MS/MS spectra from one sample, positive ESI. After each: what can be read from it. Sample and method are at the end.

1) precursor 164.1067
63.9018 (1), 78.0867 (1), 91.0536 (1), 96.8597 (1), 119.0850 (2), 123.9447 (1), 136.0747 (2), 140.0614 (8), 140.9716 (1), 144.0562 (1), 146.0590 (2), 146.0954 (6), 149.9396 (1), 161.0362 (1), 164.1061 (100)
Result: The ion is C10H14NO+. A better scan would help confirm this. Retention 0.8 min.

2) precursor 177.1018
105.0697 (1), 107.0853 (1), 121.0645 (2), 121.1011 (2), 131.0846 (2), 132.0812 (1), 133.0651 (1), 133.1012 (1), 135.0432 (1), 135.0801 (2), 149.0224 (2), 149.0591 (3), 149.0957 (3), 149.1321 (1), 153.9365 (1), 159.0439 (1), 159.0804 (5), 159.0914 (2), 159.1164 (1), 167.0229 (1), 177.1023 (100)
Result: Tentative composition C10H13N2O+. Retention 0.9 min.

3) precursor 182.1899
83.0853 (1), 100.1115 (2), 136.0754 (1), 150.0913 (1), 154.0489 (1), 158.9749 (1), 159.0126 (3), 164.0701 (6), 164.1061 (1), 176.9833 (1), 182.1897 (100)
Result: Tentative composition C12H24N+. Retention 0.9 min.

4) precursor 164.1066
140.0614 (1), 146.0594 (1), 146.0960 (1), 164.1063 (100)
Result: The ion is C10H14NO+. A better scan would help confirm this. Retention 1.0 min.

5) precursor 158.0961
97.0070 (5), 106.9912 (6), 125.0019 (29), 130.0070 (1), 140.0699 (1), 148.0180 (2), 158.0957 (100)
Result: Tentative composition C11H12N+. Another ion of the same compound would help confirm this. Retention 1.0 min.

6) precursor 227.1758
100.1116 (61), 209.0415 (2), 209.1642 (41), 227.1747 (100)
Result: Likely formula C12H22N2O2 ([M+H]+, ion C12H23N2O2+). Retention 1.1 min.
Chance of each structure for C12H22N2O2 [M+H]+: 1,8-diazacyclotetradecane-2,7-dione, O=C1CCCCC(=O)NCCCCCCN1: 0.38 | not listed: 0.62
Peak formulas, by exact mass: 227.1747 = C12H23N2O2+ (precursor) | 209.1642 = C12H21N2O+ (loss of H2O) | 100.1116 = C6H14N+

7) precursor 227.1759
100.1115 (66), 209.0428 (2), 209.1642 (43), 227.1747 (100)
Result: Likely formula C12H22N2O2 ([M+H]+, ion C12H23N2O2+). Retention 1.1 min.
Chance of each structure for C12H22N2O2 [M+H]+: 1,8-diazacyclotetradecane-2,7-dione, O=C1CCCCC(=O)NCCCCCCN1: 0.38 | not listed: 0.62
Peak formulas, by exact mass: 227.1747 = C12H23N2O2+ (precursor) | 209.1642 = C12H21N2O+ (loss of H2O) | 100.1115 = C6H14N+

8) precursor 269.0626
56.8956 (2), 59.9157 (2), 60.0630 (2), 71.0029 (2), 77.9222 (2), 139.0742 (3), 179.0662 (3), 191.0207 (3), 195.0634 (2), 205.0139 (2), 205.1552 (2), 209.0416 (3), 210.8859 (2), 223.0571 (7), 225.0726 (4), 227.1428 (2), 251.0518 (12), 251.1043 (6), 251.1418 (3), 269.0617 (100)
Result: The ion is C10H14NaO7+. A better scan would help confirm this. Retention 1.2 min.

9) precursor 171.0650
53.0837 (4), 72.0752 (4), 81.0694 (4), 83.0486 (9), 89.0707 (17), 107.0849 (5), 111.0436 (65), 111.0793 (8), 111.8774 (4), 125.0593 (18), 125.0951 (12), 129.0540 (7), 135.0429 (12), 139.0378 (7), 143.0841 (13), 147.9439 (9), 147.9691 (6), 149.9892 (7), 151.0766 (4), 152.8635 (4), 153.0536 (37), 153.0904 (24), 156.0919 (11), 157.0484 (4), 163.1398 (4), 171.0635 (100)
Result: Likely formula C8H10O4 ([M+H]+, ion C8H11O4+). Retention 1.2 min.
Peak formulas, by exact mass: 171.0635 = C8H11O4+ (precursor) | 157.0484 = C7H9O4+ (loss of CH2) | 153.0536 = C8H9O3+ (loss of H2O) | 139.0378 = C7H7O3+ (loss of CH4O) | 135.0429 = C8H7O2+ (loss of 2 H2O) | 129.0540 = C6H9O3+ (loss of C2H2O) | 125.0593 = C7H9O2+ (loss of CH2O2) | 111.0436 = C6H7O2+ (loss of C2H4O2) | 83.0486 = C5H7O+ (loss of C3H4O3) | 81.0694 = C6H9+ (loss of C2H2O4)

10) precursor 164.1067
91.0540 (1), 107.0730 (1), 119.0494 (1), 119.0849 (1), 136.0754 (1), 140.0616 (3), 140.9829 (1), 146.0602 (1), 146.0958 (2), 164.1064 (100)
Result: Likely formula C10H13NO ([M+H]+, ion C10H14NO+). Retention 1.2 min.
Peak formulas, by exact mass: 164.1064 = C10H14NO+ (precursor) | 146.0958 = C10H12N+ (loss of H2O) | 136.0754 = C8H10NO+ (loss of C2H4) | 119.0849 = C9H11+ (loss of CH3NO) | 119.0494 = C8H7O+ (loss of C2H7N) | 107.0730 = C7H9N+• | 91.0540 = C7H7+ (loss of C3H7NO)

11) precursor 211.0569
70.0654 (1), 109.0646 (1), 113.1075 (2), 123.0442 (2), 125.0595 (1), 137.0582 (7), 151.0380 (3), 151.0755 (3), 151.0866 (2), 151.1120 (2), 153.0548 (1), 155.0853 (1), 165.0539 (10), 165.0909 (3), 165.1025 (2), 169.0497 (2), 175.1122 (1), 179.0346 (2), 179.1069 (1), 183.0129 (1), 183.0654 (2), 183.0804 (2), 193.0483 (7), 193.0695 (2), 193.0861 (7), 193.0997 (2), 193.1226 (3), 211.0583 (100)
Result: By mass alone: 125.0595 C7H9O2+, 109.0646 C7H9O+. Retention 1.2 min.

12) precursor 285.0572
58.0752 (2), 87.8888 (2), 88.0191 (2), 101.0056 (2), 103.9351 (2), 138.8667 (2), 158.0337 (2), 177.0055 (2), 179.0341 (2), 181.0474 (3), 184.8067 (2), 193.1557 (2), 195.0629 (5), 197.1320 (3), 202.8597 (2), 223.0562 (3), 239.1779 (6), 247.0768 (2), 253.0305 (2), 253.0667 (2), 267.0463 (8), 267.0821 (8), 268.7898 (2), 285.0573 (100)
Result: Tentative composition C10H14NaO8+. Retention 1.3 min.

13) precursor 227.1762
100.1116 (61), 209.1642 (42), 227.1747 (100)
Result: Precursor loses H2O to 209.1642. By mass alone: 100.1116 C6H14N+. Retention 1.3 min.

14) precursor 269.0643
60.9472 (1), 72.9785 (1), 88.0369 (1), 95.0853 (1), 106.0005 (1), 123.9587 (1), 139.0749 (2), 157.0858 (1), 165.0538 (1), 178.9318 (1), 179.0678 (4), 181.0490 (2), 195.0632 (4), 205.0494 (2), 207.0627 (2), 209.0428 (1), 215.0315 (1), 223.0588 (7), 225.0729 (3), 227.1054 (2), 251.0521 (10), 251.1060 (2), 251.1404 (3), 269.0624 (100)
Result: Precursor loses CH2O2 to 223.0588, C2H4O2 to 209.0428, C2H2O3 to 195.0632. By mass alone: 157.0858 C8H13O3+, 139.0749 C8H11O2+, 95.0853 C7H11+. Retention 1.4 min.

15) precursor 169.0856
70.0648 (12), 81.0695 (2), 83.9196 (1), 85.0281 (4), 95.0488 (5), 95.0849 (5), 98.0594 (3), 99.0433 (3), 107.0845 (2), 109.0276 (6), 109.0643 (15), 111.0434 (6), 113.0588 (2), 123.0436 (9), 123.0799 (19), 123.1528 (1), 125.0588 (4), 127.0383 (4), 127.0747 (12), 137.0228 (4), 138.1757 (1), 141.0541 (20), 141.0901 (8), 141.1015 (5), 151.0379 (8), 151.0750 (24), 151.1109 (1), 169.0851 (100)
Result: Precursor loses H2O to 151.0750, C2H4 to 141.0541, CH2O2 to 123.0799, C2H4O2 to 109.0643. By mass alone: 151.0750 C9H11O2+, 141.0901 C8H13O2+, 141.0541 C7H9O3+, 127.0747 C7H11O2+, 127.0383 C6H7O3+, 125.0588 C7H9O2+, 123.0799 C8H11O+, 123.0436 C7H7O2+, 113.0588 C6H9O2+, 111.0434 C6H7O2+, 109.0643 C7H9O+, 109.0276 C6H5O2+, 99.0433 C5H7O2+, 98.0594 C5H8NO+, 95.0849 C7H11+, 95.0488 C6H7O+, 85.0281 C4H5O2+, 81.0695 C6H9+. Retention 1.4 min.

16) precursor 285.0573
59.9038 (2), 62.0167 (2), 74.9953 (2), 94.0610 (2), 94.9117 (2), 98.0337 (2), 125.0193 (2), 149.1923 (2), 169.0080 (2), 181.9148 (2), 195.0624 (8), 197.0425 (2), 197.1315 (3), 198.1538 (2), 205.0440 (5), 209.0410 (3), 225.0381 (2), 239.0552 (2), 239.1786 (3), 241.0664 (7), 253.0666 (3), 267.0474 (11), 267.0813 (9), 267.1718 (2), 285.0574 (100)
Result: Tentative composition C10H14NaO8+. Retention 1.4 min.

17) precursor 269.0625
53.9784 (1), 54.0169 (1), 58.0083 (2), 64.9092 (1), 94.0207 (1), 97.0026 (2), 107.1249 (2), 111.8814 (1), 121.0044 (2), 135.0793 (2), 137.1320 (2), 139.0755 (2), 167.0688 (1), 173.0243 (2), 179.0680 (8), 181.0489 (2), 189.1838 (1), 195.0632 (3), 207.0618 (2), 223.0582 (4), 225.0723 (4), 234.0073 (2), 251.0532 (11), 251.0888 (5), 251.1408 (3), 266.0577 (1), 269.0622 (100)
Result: Tentative composition C10H14NaO7+. Retention 1.6 min.

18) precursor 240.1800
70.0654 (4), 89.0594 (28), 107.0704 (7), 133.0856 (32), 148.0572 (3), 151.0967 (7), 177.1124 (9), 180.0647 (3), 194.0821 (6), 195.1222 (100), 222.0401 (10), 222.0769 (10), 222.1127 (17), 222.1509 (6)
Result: [M+NH4]+ of C10H22O5; best candidate, uncertain: 3,6,9,12-Tetraoxatetradecan-1-ol, CCOCCOCCOCCOCCO. Retention 1.6 min.
Chance of each structure for C10H22O5 [M+NH4]+: 3,6,9,12-Tetraoxatetradecan-1-ol, CCOCCOCCOCCOCCO: 0.61 | not listed: 0.39
Peak formulas, by exact mass: 195.1222 = C8H19O5+ (loss of C2H7N) | 177.1124 = C8H17O4+ (loss of C2H9NO) | 151.0967 = C6H15O4+ (loss of C4H11NO) | 107.0704 = C4H11O3+ | 89.0594 = C4H9O2+

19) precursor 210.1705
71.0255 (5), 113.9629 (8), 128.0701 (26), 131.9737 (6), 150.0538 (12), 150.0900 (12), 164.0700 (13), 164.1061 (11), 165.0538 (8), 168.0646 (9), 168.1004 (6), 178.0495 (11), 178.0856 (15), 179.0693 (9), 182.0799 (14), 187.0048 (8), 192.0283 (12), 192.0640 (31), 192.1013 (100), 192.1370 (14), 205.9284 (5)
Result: No annotation. Retention 1.7 min.

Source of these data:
Source given for the study: environmental samples
Acquired on: LTQ Orbitrap Elite
Preparation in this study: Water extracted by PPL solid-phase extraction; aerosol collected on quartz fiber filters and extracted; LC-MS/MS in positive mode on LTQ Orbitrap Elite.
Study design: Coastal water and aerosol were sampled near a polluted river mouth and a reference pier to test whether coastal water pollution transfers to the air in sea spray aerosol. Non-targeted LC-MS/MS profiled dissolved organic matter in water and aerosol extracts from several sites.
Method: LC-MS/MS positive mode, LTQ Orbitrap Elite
Latitude and longitude as deposited: 32.63 N, 117.14 W
Setting: coastal air
Material: aerosol
Title: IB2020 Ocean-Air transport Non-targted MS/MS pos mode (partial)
